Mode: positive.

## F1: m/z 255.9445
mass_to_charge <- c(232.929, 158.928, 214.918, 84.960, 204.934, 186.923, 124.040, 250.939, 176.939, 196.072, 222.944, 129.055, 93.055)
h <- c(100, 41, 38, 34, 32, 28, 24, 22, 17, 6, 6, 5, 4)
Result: Likely inorganic or metal-containing ion. RT 31 s.

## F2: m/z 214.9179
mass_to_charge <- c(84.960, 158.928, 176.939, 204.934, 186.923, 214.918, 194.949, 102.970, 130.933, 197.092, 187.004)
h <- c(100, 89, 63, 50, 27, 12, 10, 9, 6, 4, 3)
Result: Likely inorganic or metal-containing ion. RT 31 s.

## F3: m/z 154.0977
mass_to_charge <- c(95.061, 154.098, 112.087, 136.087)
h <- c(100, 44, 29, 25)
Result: [M+H]+ of C7H11N3O, probably N-Acetylhistamine, CC(=O)NCCc1c[nH]cn1. RT 33 s.
Chance of each structure for C7H11N3O [M+H]+: N-Acetylhistamine, CC(=O)NCCc1c[nH]cn1, p=0.88 | something else, p=0.12
Peak formulas, by exact mass: 154.098: precursor | 136.087: C7H10N3+ (H2O lost) | 112.087: C5H10N3+ (C2H2O lost) | 95.061: C5H7N2+ (piece *CCc1c[nH]cn1)

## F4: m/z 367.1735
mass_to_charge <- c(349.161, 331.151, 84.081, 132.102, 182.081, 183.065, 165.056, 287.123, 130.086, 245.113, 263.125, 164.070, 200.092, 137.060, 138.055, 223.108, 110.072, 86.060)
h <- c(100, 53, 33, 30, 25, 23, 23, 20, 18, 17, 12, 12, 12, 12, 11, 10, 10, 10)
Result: By mass alone: 138.055 C7H8NO2+, 132.102 C6H14NO2+, 130.086 C6H12NO2+, 110.072 C5H8N3+, 86.060 C4H8NO+, 84.081 C5H10N+. No formula scored well. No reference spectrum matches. RT 35 s.

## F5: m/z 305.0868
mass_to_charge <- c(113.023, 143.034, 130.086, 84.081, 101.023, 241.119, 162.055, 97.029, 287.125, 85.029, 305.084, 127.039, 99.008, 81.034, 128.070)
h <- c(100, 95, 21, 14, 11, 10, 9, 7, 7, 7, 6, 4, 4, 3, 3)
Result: Precursor loses C6H10O5 to 143.034. By mass alone: 143.034 C6H7O4+, 130.086 C6H12NO2+, 113.023 C5H5O3+, 101.023 C4H5O3+, 97.029 C5H5O2+, 85.029 C4H5O2+, 84.081 C5H10N+. No formula scored well. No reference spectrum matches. RT 35 s.

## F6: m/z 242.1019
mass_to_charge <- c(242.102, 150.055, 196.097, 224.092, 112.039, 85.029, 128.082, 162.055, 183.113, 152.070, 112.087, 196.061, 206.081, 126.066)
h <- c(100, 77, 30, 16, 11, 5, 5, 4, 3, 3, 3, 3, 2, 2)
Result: Ion C11H16NO5+, likely [M+H]+ of C11H15NO5; structure open. RT 37 s.
Peak formulas, by exact mass: 242.102: precursor | 224.092: C11H14NO4+ (H2O lost) | 196.097: C10H14NO3+ (CH2O2 lost) | 162.055: C9H8NO2+ (C2H8O3 lost) | 152.070: C8H10NO2+ (C3H6O3 lost) | 150.055: C8H8NO2+ (C3H8O3 lost) | 112.039: C5H6NO2+ (C6H10O3 lost) | 85.029: C4H5O2+ (C7H11NO3 lost)

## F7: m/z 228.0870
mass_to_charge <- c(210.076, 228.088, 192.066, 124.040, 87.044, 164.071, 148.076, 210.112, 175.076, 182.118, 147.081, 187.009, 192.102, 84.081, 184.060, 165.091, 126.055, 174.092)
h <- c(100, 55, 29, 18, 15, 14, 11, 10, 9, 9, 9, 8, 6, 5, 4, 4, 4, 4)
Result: Ion formula probably C10H14NO5+. This spectrum alone may not be enough to confirm it. RT 38 s.
Peak formulas, by exact mass: 228.088: precursor | 210.076: C10H12NO4+ (H2O lost) | 192.066: C10H10NO3+ (2 H2O lost) | 184.060: C8H10NO4+ (C2H4O lost) | 164.071: C9H10NO2+ (CH2O2 + H2O lost) | 148.076: C9H10NO+ (CH4O4 lost) | 124.040: C6H6NO2+ (C4H8O3 lost) | 87.044: C4H7O2+ (C6H7NO3 lost) | 84.081: C5H10N+ (C5H4O5 lost)

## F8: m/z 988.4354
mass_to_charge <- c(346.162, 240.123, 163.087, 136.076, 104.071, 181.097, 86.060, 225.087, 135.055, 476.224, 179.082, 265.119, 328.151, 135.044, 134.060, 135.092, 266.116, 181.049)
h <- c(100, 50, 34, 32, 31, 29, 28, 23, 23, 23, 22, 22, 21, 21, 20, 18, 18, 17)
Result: By mass alone: 136.076 C8H10NO+, 135.092 C8H11N2+, 104.071 C4H10NO2+, 86.060 C4H8NO+. No formula scored well. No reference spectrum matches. RT 46 s.

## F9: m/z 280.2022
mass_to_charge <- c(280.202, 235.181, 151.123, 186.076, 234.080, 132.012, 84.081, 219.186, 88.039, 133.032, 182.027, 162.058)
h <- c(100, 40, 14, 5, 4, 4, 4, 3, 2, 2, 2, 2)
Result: Ion formula probably C15H26N3O2+. RT 46 s.
Peak formulas, by exact mass: 280.202: precursor | 235.181: C14H23N2O+ (CH3NO lost) | 219.186: C14H23N2+ (CH3NO2 lost) | 151.123: C9H15N2+ (C6H11NO2 lost) | 88.039: C3H6NO2+ (C12H20N2 lost) | 84.081: C5H10N+ (C10H16N2O2 lost)

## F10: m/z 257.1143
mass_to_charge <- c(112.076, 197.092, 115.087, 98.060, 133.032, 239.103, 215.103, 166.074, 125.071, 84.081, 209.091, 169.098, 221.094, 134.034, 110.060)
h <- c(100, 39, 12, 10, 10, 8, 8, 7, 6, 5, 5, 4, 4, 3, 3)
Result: Ion formula probably C11H17N2O5+. A better scan would help confirm this. RT 46 s.
Chance of each structure for C11H16N2O5 [M+H]+: 1-(beta-Ribofuranosyl)-1,4-dihydronicotinamide, NC(=O)C1=CN(C2OC(CO)C(O)C2O)C=CC1, p=0.36 | something else, p=0.64
Peak formulas, by exact mass: 239.103: C11H15N2O4+ (H2O lost) | 215.103: C9H15N2O4+ (C2H2O lost) | 197.092: C9H13N2O3+ (C2H4O2 lost) | 169.098: C8H13N2O2+ (C3H4O3 lost) | 125.071: C6H9N2O+ (C5H8O4 lost) | 115.087: C5H11N2O+ (C6H6O4 lost) | 112.076: C6H10NO+ (C5H7NO4 lost) | 98.060: C5H8NO+ (C6H9NO4 lost) | 84.081: C5H10N+ (C6H7NO5 lost)

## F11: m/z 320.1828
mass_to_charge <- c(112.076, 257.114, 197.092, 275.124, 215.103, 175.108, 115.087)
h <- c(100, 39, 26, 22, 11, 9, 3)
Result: Precursor loses C2H7N to 275.124. By mass alone: 112.076 C6H10NO+. No formula scored well. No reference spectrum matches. RT 47 s.

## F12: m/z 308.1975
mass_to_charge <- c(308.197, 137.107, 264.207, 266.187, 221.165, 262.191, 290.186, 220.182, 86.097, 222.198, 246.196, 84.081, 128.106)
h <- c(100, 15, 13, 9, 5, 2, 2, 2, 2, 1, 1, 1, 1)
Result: The ion is C16H26N3O3+. A better scan would help confirm this. RT 116 s.
Peak formulas, by exact mass: 308.197: precursor | 290.186: C16H24N3O2+ (H2O lost) | 266.187: C14H24N3O2+ (C2H2O lost) | 264.207: C15H26N3O+ (CO2 lost) | 262.191: C15H24N3O+ (CH2O2 lost) | 246.196: C15H24N3+ (CH2O3 lost) | 222.198: C13H24N3+ (C3H2O3 lost) | 221.165: C13H21N2O+ (C3H5NO2 lost) | 220.182: C13H22N3+ (C3H4O3 lost) | 137.107: C8H13N2+ (C8H13NO3 lost) | 128.106: C7H14NO+ (C9H12N2O2 lost) | 86.097: C5H12N+ | 84.081: C5H10N+

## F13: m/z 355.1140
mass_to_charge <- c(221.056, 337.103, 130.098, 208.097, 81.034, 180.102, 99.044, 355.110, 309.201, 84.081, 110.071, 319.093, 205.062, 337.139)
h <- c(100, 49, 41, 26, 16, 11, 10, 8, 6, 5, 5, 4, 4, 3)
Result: Ion C15H19N2O8+, likely [M+H]+ of C15H18N2O8; structure open. RT 122 s.
Peak formulas, by exact mass: 355.110: precursor | 337.103: C15H17N2O7+ (H2O lost) | 319.093: C15H15N2O6+ (2 H2O lost) | 221.056: C10H9N2O4+ (C5H10O4 lost) | 208.097: C11H14NO3+ (C4H5NO5 lost) | 180.102: C10H14NO2+ (C5H5NO6 lost) | 99.044: C5H7O2+ | 84.081: C5H10N+ | 81.034: C5H5O+

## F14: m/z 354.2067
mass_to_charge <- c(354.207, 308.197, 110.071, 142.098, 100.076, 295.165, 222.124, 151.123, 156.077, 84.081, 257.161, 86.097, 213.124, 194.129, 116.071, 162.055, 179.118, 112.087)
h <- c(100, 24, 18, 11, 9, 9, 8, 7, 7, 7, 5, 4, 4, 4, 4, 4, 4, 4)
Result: By mass alone: 151.123 C9H15N2+, 142.098 C6H12N3O+, 116.071 C5H10NO2+, 112.087 C5H10N3+, 110.071 C5H8N3+, 100.076 C5H10NO+, 86.097 C5H12N+, 84.081 C5H10N+. No formula scored well. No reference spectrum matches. RT 122 s.

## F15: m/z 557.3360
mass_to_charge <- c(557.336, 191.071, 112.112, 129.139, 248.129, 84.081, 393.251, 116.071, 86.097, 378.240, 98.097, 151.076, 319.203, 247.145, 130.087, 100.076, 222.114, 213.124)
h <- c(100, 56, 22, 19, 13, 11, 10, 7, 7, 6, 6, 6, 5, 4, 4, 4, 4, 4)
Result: Ion formula probably C30H45N4O6+. RT 124 s.
Peak formulas, by exact mass: 557.336: precursor | 393.251: C20H33N4O4+ (C10H12O2 lost) | 378.240: C20H32N3O4+ (C10H13NO2 lost) | 319.203: C18H27N2O3+ | 248.129: C14H18NO3+ | 247.145: C14H19N2O2+ | 222.114: C12H16NO3+ | 213.124: C10H17N2O3+ | 191.071: C11H11O3+ | 151.076: C9H11O2+ | 130.087: C6H12NO2+ | 129.139: C7H17N2+ | 116.071: C5H10NO2+ | 112.112: C7H14N+ | 100.076: C5H10NO+ | 98.097: C6H12N+ | 86.097: C5H12N+ | 84.081: C5H10N+

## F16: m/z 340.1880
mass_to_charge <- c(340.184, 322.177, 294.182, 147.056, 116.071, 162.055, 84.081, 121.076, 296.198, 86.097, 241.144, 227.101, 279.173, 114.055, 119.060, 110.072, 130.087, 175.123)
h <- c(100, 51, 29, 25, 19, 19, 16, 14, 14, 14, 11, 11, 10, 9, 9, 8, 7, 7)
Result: Precursor loses H2O to 322.177, CO2 to 296.198, CH2O2 to 294.182. Formula candidates: C16H26N3O5+ 0.56. The first would be C16H25N3O5 as [M+H]+. Assuming C16H26N3O5+: fragments: 322.177 C16H24N3O4+, 296.198 C15H26N3O3+, 294.182 C15H24N3O3+, 241.144 C13H21O4+, 175.123 C11H15N2+, 162.055 C9H8NO2+, 147.056 C8H7N2O+, 130.087 C6H12NO2+, 121.076 C7H9N2+, 119.060 C7H7N2+, 116.071 C5H10NO2+, 114.055 C5H8NO2+, 110.072 C5H8N3+, 86.097 C5H12N+, 84.081 C5H10N+. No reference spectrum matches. RT 124 s.

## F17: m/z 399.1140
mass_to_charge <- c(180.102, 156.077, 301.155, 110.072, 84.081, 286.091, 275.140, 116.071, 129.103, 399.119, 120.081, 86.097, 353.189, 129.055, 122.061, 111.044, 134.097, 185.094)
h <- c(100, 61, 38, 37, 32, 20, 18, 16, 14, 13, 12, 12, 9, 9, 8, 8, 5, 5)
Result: By mass alone: 156.077 C6H10N3O2+, 134.097 C9H12N+, 129.103 C6H13N2O+, 129.055 C6H9O3+, 120.081 C8H10N+, 116.071 C5H10NO2+, 111.044 C6H7O2+, 110.072 C5H8N3+, 86.097 C5H12N+, 84.081 C5H10N+. No formula scored well. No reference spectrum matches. RT 124 s.

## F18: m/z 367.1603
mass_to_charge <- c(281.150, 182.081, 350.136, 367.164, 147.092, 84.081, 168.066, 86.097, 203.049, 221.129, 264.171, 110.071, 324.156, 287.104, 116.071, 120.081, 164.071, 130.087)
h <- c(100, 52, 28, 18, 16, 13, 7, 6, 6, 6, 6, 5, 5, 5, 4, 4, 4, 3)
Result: By mass alone: 168.066 C8H10NO3+, 147.092 C9H11N2+, 110.071 C5H8N3+, 86.097 C5H12N+, 84.081 C5H10N+. No formula scored well. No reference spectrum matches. RT 125 s.

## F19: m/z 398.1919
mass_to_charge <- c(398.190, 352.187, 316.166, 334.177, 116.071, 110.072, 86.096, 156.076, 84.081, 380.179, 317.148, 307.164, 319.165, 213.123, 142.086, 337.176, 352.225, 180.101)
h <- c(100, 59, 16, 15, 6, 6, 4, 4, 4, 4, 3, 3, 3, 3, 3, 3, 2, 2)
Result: Precursor loses CH2O2 to 352.187. By mass alone: 116.071 C5H10NO2+, 110.072 C5H8N3+, 86.096 C5H12N+, 84.081 C5H10N+. Formula candidates: C18H28N3O7+ 0.37. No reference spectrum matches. RT 125 s.

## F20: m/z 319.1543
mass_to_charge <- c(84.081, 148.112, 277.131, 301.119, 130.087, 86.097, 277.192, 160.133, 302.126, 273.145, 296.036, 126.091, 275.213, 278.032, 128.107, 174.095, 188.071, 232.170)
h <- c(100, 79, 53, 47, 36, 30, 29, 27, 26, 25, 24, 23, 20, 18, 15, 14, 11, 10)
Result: By mass alone: 160.133 C8H18NO2+, 148.112 C10H14N+, 130.087 C6H12NO2+, 128.107 C7H14NO+, 126.091 C7H12NO+, 86.097 C5H12N+, 84.081 C5H10N+. No formula scored well. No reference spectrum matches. RT 127 s.

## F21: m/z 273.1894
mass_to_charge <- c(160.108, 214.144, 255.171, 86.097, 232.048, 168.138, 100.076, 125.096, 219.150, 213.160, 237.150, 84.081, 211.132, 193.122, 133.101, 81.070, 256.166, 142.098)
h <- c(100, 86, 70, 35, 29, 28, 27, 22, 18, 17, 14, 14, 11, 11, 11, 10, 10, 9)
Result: By mass alone: 125.096 C8H13O+, 86.097 C5H12N+, 81.070 C6H9+. No formula scored well. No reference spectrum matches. RT 127 s.

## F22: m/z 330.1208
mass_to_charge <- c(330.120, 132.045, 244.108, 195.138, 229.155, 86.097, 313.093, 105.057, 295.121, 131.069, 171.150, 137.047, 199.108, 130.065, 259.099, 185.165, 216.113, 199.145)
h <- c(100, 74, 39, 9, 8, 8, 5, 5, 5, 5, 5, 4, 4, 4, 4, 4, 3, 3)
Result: By mass alone: 171.150 C9H19N2O+, 130.065 C9H8N+, 86.097 C5H12N+. No formula scored well. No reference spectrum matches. RT 128 s.

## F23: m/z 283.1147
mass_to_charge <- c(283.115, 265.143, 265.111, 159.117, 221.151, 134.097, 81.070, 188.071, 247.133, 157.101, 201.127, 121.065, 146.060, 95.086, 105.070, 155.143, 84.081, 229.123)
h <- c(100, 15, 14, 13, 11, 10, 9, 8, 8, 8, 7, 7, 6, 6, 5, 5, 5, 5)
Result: By mass alone: 159.117 C12H15+, 157.101 C12H13+, 155.143 C10H19O+, 121.065 C8H9O+, 105.070 C8H9+, 95.086 C7H11+, 84.081 C5H10N+, 81.070 C6H9+. No formula scored well. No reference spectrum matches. RT 129 s.

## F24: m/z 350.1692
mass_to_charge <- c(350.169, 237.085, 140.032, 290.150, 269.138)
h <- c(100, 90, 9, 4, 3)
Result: Ion C15H25N3NaO5+, likely [M+Na]+ of C15H25N3O5; structure open. RT 131 s.
Peak formulas, by exact mass: 350.169: precursor | 290.150: C15H20N3O3+ (H5NaO2 lost) | 237.085: C9H14N2NaO4+ (C6H11NO lost) | 140.032: C4H7NNaO3+

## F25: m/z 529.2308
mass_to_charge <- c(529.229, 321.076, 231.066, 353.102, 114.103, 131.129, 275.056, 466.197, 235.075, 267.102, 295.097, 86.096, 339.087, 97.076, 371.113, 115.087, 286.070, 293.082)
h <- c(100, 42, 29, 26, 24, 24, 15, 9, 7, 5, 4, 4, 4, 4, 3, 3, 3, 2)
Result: Ion formula probably C26H33N4O8+. RT 132 s.
Peak formulas, by exact mass: 529.229: precursor | 466.197: C25H28N3O6+ (CH5NO2 lost) | 371.113: C20H19O7+ (C6H14N4O lost) | 353.102: C20H17O6+ (C6H16N4O2 lost) | 339.087: C19H15O6+ (C7H18N4O2 lost) | 321.076: C19H13O5+ | 295.097: C18H15O4+ | 293.082: C18H13O4+ | 275.056: C14H11O6+ | 267.102: C17H15O3+ | 235.075: C16H11O2+ | 231.066: C13H11O4+ | 131.129: C5H15N4+ | 115.087: C5H11N2O+ | 114.103: C5H12N3+ | 97.076: C5H9N2+ | 86.096: C5H12N+

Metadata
Source: Mus musculus
Instrument: Q Exactive
Method: LC-MS/MS positive mode, Q Exactive, C18
Extract: 50% methanol in water
Material: feces
Project: Sex differences in HCC mouse fecal
